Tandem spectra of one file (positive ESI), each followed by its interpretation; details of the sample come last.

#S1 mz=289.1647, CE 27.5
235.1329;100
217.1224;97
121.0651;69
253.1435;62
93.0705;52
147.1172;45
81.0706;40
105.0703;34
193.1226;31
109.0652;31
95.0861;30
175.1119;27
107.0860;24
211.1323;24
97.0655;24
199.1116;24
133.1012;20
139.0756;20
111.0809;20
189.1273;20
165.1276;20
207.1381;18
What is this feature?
Precursor loses 2 H2O to 253.1435, 3 H2O to 235.1329. Fragments with one fitting formula: 109.0652 C7H9O+, 107.0860 C8H11+, 95.0861 C7H11+, 93.0705 C7H9+, 81.0706 C6H9+. Formula: undetermined. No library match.

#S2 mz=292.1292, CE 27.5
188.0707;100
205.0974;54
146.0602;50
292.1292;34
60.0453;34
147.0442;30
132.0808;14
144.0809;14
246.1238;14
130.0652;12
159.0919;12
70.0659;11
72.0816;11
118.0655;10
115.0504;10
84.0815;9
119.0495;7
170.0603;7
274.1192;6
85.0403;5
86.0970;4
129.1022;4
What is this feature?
Precursor loses CH2O2 to 246.1238. Fragment formulas: 205.0974 C11H13N2O2+, 188.0707 C11H10NO2+, 147.0442 C9H7O2+, 146.0602 C9H8NO+, 132.0808 C9H10N+, 60.0453 C2H6NO+. [M+H]+ of C14H17N3O4; probably NC(CO)C(=O)NC(Cc1c[nH]c2ccccc12)C(=O)O or a near isomer. Likely class: Carboxylic acids and derivatives.
Candidates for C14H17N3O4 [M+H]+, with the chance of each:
NC(CO)C(=O)NC(Cc1c[nH]c2ccccc12)C(=O)O 0.71
none of these 0.29

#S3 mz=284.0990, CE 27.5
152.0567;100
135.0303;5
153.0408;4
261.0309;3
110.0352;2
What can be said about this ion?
Precursor loses C5H8O4 to 152.0567. Fragment formulas: 153.0408 C5H5N4O2+, 152.0567 C5H6N5O+, 135.0303 C5H3N4O+. [M+H]+ of C10H13N5O5; a weak lead is Guanosine, Nc1nc2c(ncn2C2OC(CO)C(O)C2O)c(=O)[nH]1 or something close to it.
Candidates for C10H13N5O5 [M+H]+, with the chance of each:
Guanosine, Nc1nc2c(ncn2C2OC(CO)C(O)C2O)c(=O)[nH]1 0.09
Nc1[nH]c(=O)nc2c1ncn2C1(O)C(O)COC1CO 0.04
none of these 0.87

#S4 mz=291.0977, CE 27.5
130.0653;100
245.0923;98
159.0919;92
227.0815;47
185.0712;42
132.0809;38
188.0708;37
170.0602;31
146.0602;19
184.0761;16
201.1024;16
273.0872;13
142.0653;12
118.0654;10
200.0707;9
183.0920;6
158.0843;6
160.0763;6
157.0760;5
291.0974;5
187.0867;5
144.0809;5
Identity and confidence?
Precursor loses H2O to 273.0872, CH2O2 to 245.0923, CH2O2 + H2O to 227.0815. Peaks explained: 245.0923 C13H13N2O3+, 227.0815 C13H11N2O2+, 159.0919 C10H11N2+, 130.0653 C9H8N+. [M+H]+ of C14H14N2O5; best candidate, uncertain: Malonyltryptophan, O=C(O)CC(=O)NC(Cc1c[nH]c2ccccc12)C(=O)O. Likely class: Carboxylic acids and derivatives.
Candidates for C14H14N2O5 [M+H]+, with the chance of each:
Malonyltryptophan, O=C(O)CC(=O)NC(Cc1c[nH]c2ccccc12)C(=O)O 0.68
none of these 0.32

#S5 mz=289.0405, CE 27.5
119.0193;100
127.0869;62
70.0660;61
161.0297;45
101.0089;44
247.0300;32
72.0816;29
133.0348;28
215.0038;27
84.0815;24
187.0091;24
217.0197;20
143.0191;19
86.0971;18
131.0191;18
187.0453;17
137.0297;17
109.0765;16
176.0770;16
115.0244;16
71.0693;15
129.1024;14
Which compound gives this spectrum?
Precursor loses C2H2O to 247.0300. Fragments with one fitting formula: 86.0971 C5H12N+, 84.0815 C5H10N+. Often a marker: 86.0971 (leucine or isoleucine immonium), 84.0815 (lysine or pipecolate immonium); isomers are possible. Formula: undetermined. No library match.

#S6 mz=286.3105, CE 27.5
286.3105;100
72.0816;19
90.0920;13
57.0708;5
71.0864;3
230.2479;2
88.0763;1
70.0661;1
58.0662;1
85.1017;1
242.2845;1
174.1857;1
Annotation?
Precursor loses C4H8 to 230.2479. Assigned ions: 90.0920 C4H12NO+, 72.0816 C4H10N+, 71.0864 C5H11+, 57.0708 C4H9+. Ion C18H40NO+, likely [M]+ of C18H40NO; structure open. Likely class: Organonitrogen compounds.
Candidates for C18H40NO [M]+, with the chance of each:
2-hydroxyethyl-dimethyl-tetradecylazanium, CCCCCCCCCCCCCC[N+](C)(C)CCO 0.48
none of these 0.52

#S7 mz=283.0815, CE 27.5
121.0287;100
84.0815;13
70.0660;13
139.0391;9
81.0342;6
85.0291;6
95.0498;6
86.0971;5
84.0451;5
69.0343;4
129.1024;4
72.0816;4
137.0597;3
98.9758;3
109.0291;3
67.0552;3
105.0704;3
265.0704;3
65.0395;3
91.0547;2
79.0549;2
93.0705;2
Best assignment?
Precursor loses C6H10O5 to 121.0287. Fragments with one fitting formula: 139.0391 C7H7O3+, 95.0498 C6H7O+. Formula: undetermined. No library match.

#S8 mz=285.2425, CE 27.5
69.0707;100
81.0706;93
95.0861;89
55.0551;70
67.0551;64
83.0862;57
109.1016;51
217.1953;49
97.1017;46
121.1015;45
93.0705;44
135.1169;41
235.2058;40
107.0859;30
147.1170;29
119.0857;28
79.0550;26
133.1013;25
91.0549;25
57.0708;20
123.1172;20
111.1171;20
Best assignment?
Main product ions: 81.0706 C6H9+, 69.0707 C5H9+. Ion formula C17H33O3+; adduct and structure open. Likely class: Fatty Acyls.

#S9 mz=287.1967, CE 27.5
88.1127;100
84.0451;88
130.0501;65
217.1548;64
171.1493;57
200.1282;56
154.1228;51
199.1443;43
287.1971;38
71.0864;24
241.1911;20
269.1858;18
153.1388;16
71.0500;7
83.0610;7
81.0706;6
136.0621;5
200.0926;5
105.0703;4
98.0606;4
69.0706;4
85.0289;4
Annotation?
Precursor loses H2O to 269.1858, CH2O2 to 241.1911. Peaks explained: 217.1548 C10H21N2O3+, 200.1282 C10H18NO3+, 171.1493 C9H19N2O+, 130.0501 C5H8NO3+, 88.1127 C5H14N+, 84.0451 C4H6NO+. Likely 2-(butanoylamino)-5-oxo-5-(pentylamino)pentanoic acid, CCCCCNC(=O)CCC(NC(=O)CCC)C(=O)O (C14H26N2O4, [M+H]+). Likely class: Carboxylic acids and derivatives.
Candidates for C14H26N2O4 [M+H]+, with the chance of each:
2-(butanoylamino)-5-oxo-5-(pentylamino)pentanoic acid, CCCCCNC(=O)CCC(NC(=O)CCC)C(=O)O 0.80
none of these 0.20

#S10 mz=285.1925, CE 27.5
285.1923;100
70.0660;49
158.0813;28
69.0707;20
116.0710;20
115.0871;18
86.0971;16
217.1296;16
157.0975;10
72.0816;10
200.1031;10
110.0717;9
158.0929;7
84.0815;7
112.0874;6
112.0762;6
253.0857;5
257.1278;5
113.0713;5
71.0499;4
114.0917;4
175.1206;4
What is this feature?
Precursor loses C5H8 to 217.1296. Fragments with one fitting formula: 158.0813 C7H12NO3+, 157.0975 C7H13N2O2+, 116.0710 C5H10NO2+, 115.0871 C5H11N2O+, 86.0971 C5H12N+. Often a marker: 86.0971 (leucine or isoleucine immonium); isomers are possible. Formula: undetermined. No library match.

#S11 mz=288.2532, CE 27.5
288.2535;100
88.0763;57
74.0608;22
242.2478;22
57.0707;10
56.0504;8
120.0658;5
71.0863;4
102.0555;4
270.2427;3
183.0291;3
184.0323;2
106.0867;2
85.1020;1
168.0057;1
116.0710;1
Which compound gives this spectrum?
Precursor loses CH2O2 to 242.2478. Fragment formulas: 242.2478 C15H32NO+, 88.0763 C4H10NO+, 74.0608 C3H8NO+. Ion C16H34NO3+, likely [M+H]+ of C16H33NO3; structure open. Likely class: Carboxylic acids and derivatives.
Candidates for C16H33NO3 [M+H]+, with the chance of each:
2-[dodecyl(2-hydroxyethyl)amino]acetic acid, CCCCCCCCCCCCN(CCO)CC(=O)O 0.25
none of these 0.75

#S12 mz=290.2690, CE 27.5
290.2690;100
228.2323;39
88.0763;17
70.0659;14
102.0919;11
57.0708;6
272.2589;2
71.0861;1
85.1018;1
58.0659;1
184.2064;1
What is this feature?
Peaks explained: 228.2323 C14H30NO+, 102.0919 C5H12NO+, 88.0763 C4H10NO+, 70.0659 C4H8N+. [M+H]+ of C16H35NO3; a weak lead is 2-[decyl-[2-(2-hydroxyethoxy)ethyl]amino]ethanol, CCCCCCCCCCN(CCO)CCOCCO or something close to it. Likely class: Organonitrogen compounds.
Candidates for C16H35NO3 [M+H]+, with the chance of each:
2-[decyl-[2-(2-hydroxyethoxy)ethyl]amino]ethanol, CCCCCCCCCCN(CCO)CCOCCO 0.69
none of these 0.31

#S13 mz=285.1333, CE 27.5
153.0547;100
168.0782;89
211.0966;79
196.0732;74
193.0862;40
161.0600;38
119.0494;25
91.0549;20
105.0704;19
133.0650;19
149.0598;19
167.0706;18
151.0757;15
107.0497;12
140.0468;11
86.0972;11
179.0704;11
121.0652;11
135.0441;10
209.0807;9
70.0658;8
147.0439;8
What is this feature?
Precursor loses C6H12O6 to 105.0704. Fragments with one fitting formula: 153.0547 C8H9O3+, 151.0757 C9H11O2+, 107.0497 C7H7O+, 105.0704 C8H9+, 91.0549 C7H7+. Often a marker: 91.0549 (benzyl or tropylium); isomers are possible. Formula: undetermined. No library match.

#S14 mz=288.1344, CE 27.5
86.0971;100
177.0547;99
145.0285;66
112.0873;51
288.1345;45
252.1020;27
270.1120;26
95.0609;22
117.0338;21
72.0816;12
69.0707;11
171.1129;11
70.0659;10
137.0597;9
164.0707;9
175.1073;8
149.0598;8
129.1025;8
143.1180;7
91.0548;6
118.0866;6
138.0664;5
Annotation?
Peaks explained: 177.0547 C10H9O3+, 86.0971 C5H12N+. Ion formula probably C15H18N3O3+.

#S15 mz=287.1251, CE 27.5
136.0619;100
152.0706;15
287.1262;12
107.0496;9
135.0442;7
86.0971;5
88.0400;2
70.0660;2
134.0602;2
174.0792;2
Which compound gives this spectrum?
Fragment formulas: 152.0706 C8H10NO2+, 136.0619 C5H6N5+. Ion C13H15N6O2+, likely [M+H]+ of C13H14N6O2; structure open. Likely class: Imidazopyrimidines.
Candidates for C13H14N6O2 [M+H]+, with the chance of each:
Cc1ncc(CO)c(CNc2ncnc3nc[nH]c23)c1O (in silico) 0.14
none of these 0.86

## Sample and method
Source given for the study: Bassia scoparia
Acquired on: Q Exactive
Study: Reference metabolome of Bassia scoparia, several tissues, redundant spectra removed
